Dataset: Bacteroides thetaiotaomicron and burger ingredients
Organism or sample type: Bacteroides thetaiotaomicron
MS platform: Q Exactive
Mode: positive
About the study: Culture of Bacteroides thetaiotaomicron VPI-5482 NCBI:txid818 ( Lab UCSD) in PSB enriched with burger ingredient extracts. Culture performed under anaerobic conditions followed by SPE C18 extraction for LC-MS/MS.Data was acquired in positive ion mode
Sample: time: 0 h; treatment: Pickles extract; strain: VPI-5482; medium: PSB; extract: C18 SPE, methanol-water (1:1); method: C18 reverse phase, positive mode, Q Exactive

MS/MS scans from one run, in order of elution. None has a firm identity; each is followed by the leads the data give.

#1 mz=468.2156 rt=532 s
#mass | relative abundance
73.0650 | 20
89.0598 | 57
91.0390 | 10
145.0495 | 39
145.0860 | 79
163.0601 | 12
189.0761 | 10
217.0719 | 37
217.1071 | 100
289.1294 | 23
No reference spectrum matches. Formula: undetermined. Low-mass fragments fit 163.0601 C6H11O5+, 145.0860 C7H13O3+, 145.0495 C6H9O4+, 91.0390 C3H7O3+, 89.0598 C4H9O2+, 73.0650 C4H9O+.

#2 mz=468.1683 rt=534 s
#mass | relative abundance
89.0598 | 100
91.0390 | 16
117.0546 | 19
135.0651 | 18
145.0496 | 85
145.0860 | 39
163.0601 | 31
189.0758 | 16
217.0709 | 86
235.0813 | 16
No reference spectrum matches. Tentative formulas, best first: C22H30NO8S+ 0.46; C16H31NNaO13+ 0.11. Low-mass fragments fit 163.0601 C6H11O5+, 145.0860 C7H13O3+, 145.0496 C6H9O4+, 135.0651 C5H11O4+, 117.0546 C5H9O3+, 91.0390 C3H7O3+, 89.0598 C4H9O2+.

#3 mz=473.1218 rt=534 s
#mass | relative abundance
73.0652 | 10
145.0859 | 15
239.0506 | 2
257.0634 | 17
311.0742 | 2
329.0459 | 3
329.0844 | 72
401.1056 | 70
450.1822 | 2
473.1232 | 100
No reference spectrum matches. Formula: undetermined. Low-mass fragments fit 145.0859 C7H13O3+, 73.0652 C4H9O+.

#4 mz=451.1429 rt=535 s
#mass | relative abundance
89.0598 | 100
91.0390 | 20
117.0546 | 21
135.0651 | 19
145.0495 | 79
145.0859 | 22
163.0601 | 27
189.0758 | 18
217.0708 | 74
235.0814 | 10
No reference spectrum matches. Tentative formulas, best first: C16H28NaO13+ 0.50; C18H27O13+ 0.33. The first would be C16H28O13 as [M+Na]+. Under C16H28NaO13+: assigned ions: 235.0814 C9H15O7+, 217.0708 C9H13O6+, 189.0758 C8H13O5+, 163.0601 C6H11O5+, 145.0859 C7H13O3+, 145.0495 C6H9O4+, 135.0651 C5H11O4+, 117.0546 C5H9O3+, 91.0390 C3H7O3+, 89.0598 C4H9O2+.

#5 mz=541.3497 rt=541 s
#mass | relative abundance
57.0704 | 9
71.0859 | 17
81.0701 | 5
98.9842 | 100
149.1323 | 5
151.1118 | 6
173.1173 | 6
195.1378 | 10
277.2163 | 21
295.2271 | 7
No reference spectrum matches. Tentative formulas, best first: C26H54O9P+ 0.29; C31H50NaO6+ 0.10. Low-mass fragments fit 173.1173 C9H17O3+, 151.1118 C10H15O+, 149.1323 C11H17+, 81.0701 C6H9+, 71.0859 C5H11+, 57.0704 C4H9+.

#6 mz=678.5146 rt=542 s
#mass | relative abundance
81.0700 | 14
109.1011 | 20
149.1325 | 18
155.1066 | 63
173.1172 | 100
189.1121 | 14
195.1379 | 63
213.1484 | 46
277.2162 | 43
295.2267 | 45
Likely formula C36H68O10 ([M+NH4]+, ion C36H72NO10+).
Fragment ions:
  81.0700: C6H9+
  109.1011: C8H13+
  149.1325: C11H17+
  155.1066: C9H15O2+
  173.1172: C9H17O3+
  189.1121: C9H17O4+
  195.1379: C12H19O2+
  213.1484: C12H21O3+
  277.2162: C18H29O2+
  295.2267: C18H31O3+

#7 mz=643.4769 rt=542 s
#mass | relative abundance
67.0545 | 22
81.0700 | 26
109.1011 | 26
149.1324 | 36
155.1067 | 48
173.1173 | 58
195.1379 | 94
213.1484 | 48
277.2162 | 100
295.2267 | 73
Best ion formula, uncertain: C36H67O9+. This ion alone may not settle the call.
Fragment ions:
  67.0545: C5H7+
  81.0700: C6H9+
  109.1011: C8H13+
  149.1324: C11H17+
  155.1067: C9H15O2+
  173.1173: C9H17O3+
  195.1379: C12H19O2+
  213.1484: C12H21O3+
  277.2162: C18H29O2+
  295.2267: C18H31O3+

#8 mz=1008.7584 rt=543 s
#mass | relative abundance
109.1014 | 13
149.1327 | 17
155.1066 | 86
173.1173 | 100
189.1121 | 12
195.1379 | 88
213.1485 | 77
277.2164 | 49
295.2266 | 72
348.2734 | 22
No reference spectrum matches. Formula: undetermined. Low-mass fragments fit 173.1173 C9H17O3+, 155.1066 C9H15O2+, 149.1327 C11H17+, 109.1014 C8H13+.

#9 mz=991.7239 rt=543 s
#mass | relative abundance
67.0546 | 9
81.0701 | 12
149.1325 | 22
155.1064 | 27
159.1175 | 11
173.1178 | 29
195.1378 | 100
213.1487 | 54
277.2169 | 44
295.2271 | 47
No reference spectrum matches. Formula: undetermined. Low-mass fragments fit 173.1178 C9H17O3+, 155.1064 C9H15O2+, 149.1325 C11H17+, 81.0701 C6H9+, 67.0546 C5H7+.

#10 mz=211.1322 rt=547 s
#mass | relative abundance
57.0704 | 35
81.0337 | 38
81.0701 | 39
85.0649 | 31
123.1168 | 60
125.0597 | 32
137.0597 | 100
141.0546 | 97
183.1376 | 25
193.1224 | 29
Composition C12H19O3+; not identified further. A better scan would help confirm this.
Structure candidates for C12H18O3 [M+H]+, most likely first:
  2-furan-octanoic acid, O=C(O)CCCCCCCc1ccco1 (0.38)
  other (0.62)
Fragment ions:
  57.0704: C4H9+
  81.0337: C5H5O+
  81.0701: C6H9+
  85.0649: C5H9O+
  123.1168: C9H15+
  125.0597: C7H9O2+
  137.0597: C8H9O2+
  141.0546: C7H9O3+
  183.1376: C11H19O2+
  193.1224: C12H17O2+

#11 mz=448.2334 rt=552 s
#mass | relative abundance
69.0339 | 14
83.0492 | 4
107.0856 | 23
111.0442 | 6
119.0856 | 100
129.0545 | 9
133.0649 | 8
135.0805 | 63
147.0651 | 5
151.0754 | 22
Likely formula C24H30O7 ([M+NH4]+, ion C24H34NO7+).
Fragment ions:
  69.0339: C4H5O+
  83.0492: C5H7O+
  107.0856: C8H11+
  111.0442: C6H7O2+
  119.0856: C9H11+
  129.0545: C6H9O3+
  133.0649: C9H9O+
  135.0805: C9H11O+
  147.0651: C6H11O4+
  151.0754: C9H11O2+

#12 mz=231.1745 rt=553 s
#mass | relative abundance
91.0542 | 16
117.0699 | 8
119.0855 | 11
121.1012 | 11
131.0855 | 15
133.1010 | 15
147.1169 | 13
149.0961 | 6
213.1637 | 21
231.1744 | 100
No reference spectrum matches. Formula: undetermined. Mass differences fit H2O to 213.1637. Low-mass fragments fit 149.0961 C10H13O+, 147.1169 C11H15+, 133.1010 C10H13+, 131.0855 C10H11+, 121.1012 C9H13+, 119.0855 C9H11+, 117.0699 C9H9+, 91.0542 C7H7+.

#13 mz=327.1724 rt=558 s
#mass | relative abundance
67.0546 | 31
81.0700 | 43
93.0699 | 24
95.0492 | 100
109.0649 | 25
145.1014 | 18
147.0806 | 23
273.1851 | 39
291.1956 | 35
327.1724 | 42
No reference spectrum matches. Formula: undetermined. Mass differences fit HCl to 291.1956. Low-mass fragments fit 145.1014 C11H13+, 109.0649 C7H9O+, 95.0492 C6H7O+, 93.0699 C7H9+, 81.0700 C6H9+, 67.0546 C5H7+.

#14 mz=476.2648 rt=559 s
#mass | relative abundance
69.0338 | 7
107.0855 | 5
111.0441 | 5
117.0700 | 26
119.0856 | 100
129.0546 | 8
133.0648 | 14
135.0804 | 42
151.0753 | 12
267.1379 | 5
Best ion formula, uncertain: C26H38NO7+.
Fragment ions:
  69.0338: C4H5O+
  107.0855: C8H11+
  111.0441: C6H7O2+
  117.0700: C9H9+
  119.0856: C9H11+
  129.0546: C6H9O3+
  133.0648: C9H9O+
  135.0804: C9H11O+
  151.0753: C9H11O2+
  267.1379: C18H19O2+

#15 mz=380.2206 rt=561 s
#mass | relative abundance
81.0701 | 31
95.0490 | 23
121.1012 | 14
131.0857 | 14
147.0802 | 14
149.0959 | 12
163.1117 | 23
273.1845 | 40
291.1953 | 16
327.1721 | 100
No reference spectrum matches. Formula: undetermined. Low-mass fragments fit 163.1117 C11H15O+, 149.0959 C10H13O+, 131.0857 C10H11+, 121.1012 C9H13+, 95.0490 C6H7O+, 81.0701 C6H9+.

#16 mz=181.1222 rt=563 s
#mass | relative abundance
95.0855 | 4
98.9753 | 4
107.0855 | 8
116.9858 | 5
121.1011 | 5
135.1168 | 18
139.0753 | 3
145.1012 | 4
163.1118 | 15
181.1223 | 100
[M+H]+ of C11H16O2, probably Dihydroactinidiolide, CC1(C)CCCC2(C)OC(=O)C=C12.
Structure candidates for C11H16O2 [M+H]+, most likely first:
  Dihydroactinidiolide, CC1(C)CCCC2(C)OC(=O)C=C12 (0.82)
  other (0.18)
Fragment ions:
  95.0855: C7H11+
  107.0855: C8H11+
  121.1011: C9H13+
  135.1168: C10H15+
  139.0753: C8H11O2+
  145.1012: C11H13+
  163.1118: C11H15O+
  181.1223: C11H17O2+ (precursor)

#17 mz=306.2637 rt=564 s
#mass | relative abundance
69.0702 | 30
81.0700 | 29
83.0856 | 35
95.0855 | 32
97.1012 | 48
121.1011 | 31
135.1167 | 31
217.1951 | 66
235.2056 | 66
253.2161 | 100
Tentatively 8,16-dihydroxyhexadecanoic acid, O=C(O)CCCCCCC(O)CCCCCCCCO or a related isomer (C16H32O4, [M+NH4]+). Class: Fatty Acyls.
Fragment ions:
  69.0702: C5H9+
  81.0700: C6H9+
  83.0856: C6H11+
  95.0855: C7H11+
  97.1012: C7H13+
  121.1011: C9H13+
  135.1167: C10H15+
  217.1951: C16H25+
  235.2056: C16H27O+
  253.2161: C16H29O2+

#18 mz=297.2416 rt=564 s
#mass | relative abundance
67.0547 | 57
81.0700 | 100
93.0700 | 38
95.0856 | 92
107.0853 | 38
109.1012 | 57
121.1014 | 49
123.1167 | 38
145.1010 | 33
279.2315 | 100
A weak lead: FA 18:1;O2, C18H34O4, [M+H-H2O]+.
Fragment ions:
  67.0547: C5H7+
  81.0700: C6H9+
  93.0700: C7H9+
  95.0856: C7H11+
  107.0853: C8H11+
  109.1012: C8H13+
  121.1014: C9H13+
  123.1167: C9H15+
  145.1010: C11H13+
  279.2315: C18H31O2+

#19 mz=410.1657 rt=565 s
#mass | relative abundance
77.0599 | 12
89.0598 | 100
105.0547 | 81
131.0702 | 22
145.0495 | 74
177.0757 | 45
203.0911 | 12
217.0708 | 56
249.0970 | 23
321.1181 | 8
Likely formula C16H24O11 ([M+NH4]+, ion C16H28NO11+).
Structure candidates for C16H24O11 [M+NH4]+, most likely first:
  COC(=O)C(C)OC(=O)C(C)OC(=O)C(C)OC(=O)C(C)OC(=O)C(C)O (in silico) (0.10)
  CC(C=O)OC(=O)C(C)OC(=O)OCCCOC(=O)C(C)OC(=O)C(C)O (0.03)
  other (0.87)
Fragment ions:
  77.0599: C3H9O2+
  89.0598: C4H9O2+
  105.0547: C4H9O3+
  131.0702: C6H11O3+
  145.0495: C6H9O4+
  177.0757: C7H13O5+
  203.0911: C9H15O5+
  217.0708: C9H13O6+
  249.0970: C10H17O7+
  321.1181: C13H21O9+

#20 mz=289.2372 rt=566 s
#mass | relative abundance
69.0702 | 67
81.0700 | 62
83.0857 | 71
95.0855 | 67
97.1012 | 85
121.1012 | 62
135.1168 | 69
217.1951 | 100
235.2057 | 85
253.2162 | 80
Likely formula C16H32O4 ([M+H]+, ion C16H33O4+). Class: Fatty Acyls.
Structure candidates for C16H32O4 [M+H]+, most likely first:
  10,16-dihydroxyhexadecanoic acid, O=C(O)CCCCCCCCC(O)CCCCCCO (0.13)
  9,16-dihydroxy-palmitic acid, O=C(O)CCCCCCCC(O)CCCCCCCO (0.05)
  11,16-dihydroxyhexadecanoic acid, O=C(O)CCCCCCCCCC(O)CCCCCO (0.03)
  other (0.79)
Fragment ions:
  69.0702: C5H9+
  81.0700: C6H9+
  83.0857: C6H11+
  95.0855: C7H11+
  97.1012: C7H13+
  121.1012: C9H13+
  135.1168: C10H15+
  217.1951: C16H25+
  235.2057: C16H27O+
  253.2162: C16H29O2+

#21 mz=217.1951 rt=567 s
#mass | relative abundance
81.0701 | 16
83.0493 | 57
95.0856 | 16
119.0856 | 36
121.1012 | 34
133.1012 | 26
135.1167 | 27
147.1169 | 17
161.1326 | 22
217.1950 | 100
Composition C16H25+; not identified further.
Fragment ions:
  81.0701: C6H9+
  95.0856: C7H11+
  119.0856: C9H11+
  121.1012: C9H13+
  133.1012: C10H13+
  135.1167: C10H15+
  147.1169: C11H15+
  161.1326: C12H17+
  217.1950: C16H25+ (precursor)

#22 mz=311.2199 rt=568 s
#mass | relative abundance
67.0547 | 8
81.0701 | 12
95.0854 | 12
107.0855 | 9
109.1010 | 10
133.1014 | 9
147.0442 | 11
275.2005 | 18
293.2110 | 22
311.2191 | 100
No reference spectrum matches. Formula: undetermined. Low-mass fragments fit 133.1014 C10H13+, 109.1010 C8H13+, 107.0855 C8H11+, 95.0854 C7H11+, 81.0701 C6H9+, 67.0547 C5H7+.

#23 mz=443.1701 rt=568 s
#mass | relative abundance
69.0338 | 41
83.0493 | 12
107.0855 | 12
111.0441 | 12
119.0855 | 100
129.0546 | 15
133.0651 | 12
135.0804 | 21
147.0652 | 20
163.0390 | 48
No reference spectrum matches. Tentative formulas, best first: C24H27O8+ 0.90. The first would be C24H26O8 as [M+H]+. Under C24H27O8+: assigned ions: 163.0390 C9H7O3+, 147.0652 C6H11O4+, 135.0804 C9H11O+, 133.0651 C9H9O+, 129.0546 C6H9O3+, 119.0855 C9H11+, 111.0441 C6H7O2+, 107.0855 C8H11+, 83.0493 C5H7O+, 69.0338 C4H5O+.

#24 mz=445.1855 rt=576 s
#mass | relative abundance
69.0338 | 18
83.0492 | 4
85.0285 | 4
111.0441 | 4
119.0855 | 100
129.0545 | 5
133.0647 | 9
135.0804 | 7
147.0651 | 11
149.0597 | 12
Likely formula C24H28O8 ([M+H]+, ion C24H29O8+).
Fragment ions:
  69.0338: C4H5O+
  119.0855: C9H11+
  129.0545: C6H9O3+
  133.0647: C9H9O+
  135.0804: C9H11O+
  147.0651: C6H11O4+
  149.0597: C9H9O2+

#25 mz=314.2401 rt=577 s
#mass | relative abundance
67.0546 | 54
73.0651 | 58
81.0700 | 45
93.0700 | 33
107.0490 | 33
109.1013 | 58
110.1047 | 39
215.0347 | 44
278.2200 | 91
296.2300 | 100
Composition C18H33O4+; not identified further. The selected precursor is its M+1 isotope peak.

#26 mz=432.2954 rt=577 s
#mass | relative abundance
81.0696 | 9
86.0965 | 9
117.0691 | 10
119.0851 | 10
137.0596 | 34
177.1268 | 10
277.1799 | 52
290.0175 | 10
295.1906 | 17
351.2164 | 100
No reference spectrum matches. Formula: undetermined. Low-mass fragments fit 119.0851 C9H11+, 86.0965 C5H12N+, 81.0696 C6H9+.

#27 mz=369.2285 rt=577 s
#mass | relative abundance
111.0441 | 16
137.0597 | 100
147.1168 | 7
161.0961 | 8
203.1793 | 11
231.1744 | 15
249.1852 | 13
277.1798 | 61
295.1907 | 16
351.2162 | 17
Likely formula C20H32O6 ([M+H]+, ion C20H33O6+).
Fragment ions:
  111.0441: C6H7O2+
  137.0597: C8H9O2+
  147.1168: C11H15+
  161.0961: C11H13O+
  203.1793: C15H23+
  231.1744: C16H23O+
  249.1852: C16H25O2+
  277.1798: C17H25O3+
  295.1907: C17H27O4+
  351.2162: C20H31O5+

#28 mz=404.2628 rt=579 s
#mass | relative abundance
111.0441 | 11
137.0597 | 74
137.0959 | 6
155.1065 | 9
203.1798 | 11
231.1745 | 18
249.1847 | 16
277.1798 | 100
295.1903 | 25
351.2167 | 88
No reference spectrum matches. Tentative formulas, best first: C20H38NO7+ 0.17. Low-mass fragments fit 155.1065 C9H15O2+, 137.0959 C9H13O+, 111.0441 C6H7O2+.

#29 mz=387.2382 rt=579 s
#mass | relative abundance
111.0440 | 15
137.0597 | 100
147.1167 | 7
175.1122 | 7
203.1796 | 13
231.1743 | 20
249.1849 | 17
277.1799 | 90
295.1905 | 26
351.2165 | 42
Likely formula C20H34O7 ([M+H]+, ion C20H35O7+).
Structure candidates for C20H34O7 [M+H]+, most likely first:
  CC1=C(C)C(O)(CCCCCCCCCCC(=O)OCC(O)CO)OC1=O (in silico) (0.15)
  other (0.85)
Fragment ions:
  111.0440: C6H7O2+
  137.0597: C8H9O2+
  147.1167: C11H15+
  175.1122: C12H15O+
  203.1796: C15H23+
  249.1849: C16H25O2+
  277.1799: C17H25O3+
  295.1905: C17H27O4+
  351.2165: C20H31O5+

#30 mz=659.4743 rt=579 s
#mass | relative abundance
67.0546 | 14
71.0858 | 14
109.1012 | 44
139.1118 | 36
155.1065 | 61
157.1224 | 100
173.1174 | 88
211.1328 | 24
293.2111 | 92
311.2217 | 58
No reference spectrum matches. Tentative formulas, best first: C36H67O10+ 0.30. Low-mass fragments fit 173.1174 C9H17O3+, 157.1224 C9H17O2+, 155.1065 C9H15O2+, 139.1118 C9H15O+, 109.1012 C8H13+, 71.0858 C5H11+, 67.0546 C5H7+.

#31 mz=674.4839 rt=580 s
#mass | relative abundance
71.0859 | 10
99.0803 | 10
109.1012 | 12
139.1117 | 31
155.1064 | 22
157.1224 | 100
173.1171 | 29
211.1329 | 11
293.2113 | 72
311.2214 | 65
Best ion formula, uncertain: C36H68NO10+.
Fragment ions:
  71.0859: C5H11+
  99.0803: C6H11O+
  109.1012: C8H13+
  139.1117: C9H15O+
  155.1064: C9H15O2+
  157.1224: C9H17O2+
  173.1171: C9H17O3+
  211.1329: C12H19O3+
  293.2113: C18H29O3+
  311.2214: C18H31O4+

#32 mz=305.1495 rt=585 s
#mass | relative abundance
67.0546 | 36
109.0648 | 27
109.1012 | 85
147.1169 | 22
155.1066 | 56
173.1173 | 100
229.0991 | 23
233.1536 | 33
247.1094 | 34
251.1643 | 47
Best ion formula, uncertain: C16H21N2O4+. This spectrum alone may not be enough to confirm it.
Structure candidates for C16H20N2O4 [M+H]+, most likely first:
  CCC(C)C(NC(=O)CC1C(=O)Nc2ccccc21)C(=O)O (in silico) (0.10)
  other (0.90)
Fragment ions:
  67.0546: C5H7+
  109.0648: C7H9O+
  109.1012: C8H13+
  147.1169: C11H15+
  155.1066: C9H15O2+
  173.1173: C9H17O3+
  233.1536: C15H21O2+

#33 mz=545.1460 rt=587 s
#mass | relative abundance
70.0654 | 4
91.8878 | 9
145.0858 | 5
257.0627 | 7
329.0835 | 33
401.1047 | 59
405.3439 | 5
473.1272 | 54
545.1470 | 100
[M+Na]+ of C21H30O15; best candidate, uncertain: CC(O)C(=O)OC(C)C(=O)OC(C)C(=O)OC(C)C(=O)OC(C)C(=O)OC(C)C(=O)OC(C)C(=O)O.
Structure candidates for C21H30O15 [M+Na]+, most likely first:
  CC(O)C(=O)OC(C)C(=O)OC(C)C(=O)OC(C)C(=O)OC(C)C(=O)OC(C)C(=O)OC(C)C(=O)O (0.68)
  other (0.32)
Fragment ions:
  145.0858: C7H13O3+
  257.0627: C9H14NaO7+
  329.0835: C12H18NaO9+
  401.1047: C15H22NaO11+
  473.1272: C18H26NaO13+
  545.1470: C21H30NaO15+ (precursor)

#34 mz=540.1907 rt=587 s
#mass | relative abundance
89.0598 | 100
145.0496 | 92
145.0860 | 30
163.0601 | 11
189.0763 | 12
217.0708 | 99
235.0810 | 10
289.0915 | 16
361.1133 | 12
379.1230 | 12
[M+NH4]+ of C21H30O15; best candidate, uncertain: CC(O)C(=O)OC(C)C(=O)OC(C)C(=O)OC(C)C(=O)OC(C)C(=O)OC(C)C(=O)OC(C)C(=O)O. Class: Carboxylic acids and derivatives.
Structure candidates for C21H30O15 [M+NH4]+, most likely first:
  CC(O)C(=O)OC(C)C(=O)OC(C)C(=O)OC(C)C(=O)OC(C)C(=O)OC(C)C(=O)OC(C)C(=O)O (0.67)
  other (0.33)
Fragment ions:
  89.0598: C4H9O2+
  145.0496: C6H9O4+
  145.0860: C7H13O3+
  163.0601: C6H11O5+
  189.0763: C8H13O5+
  217.0708: C9H13O6+
  235.0810: C9H15O7+
  289.0915: C12H17O8+
  361.1133: C15H21O10+
  379.1230: C15H23O11+
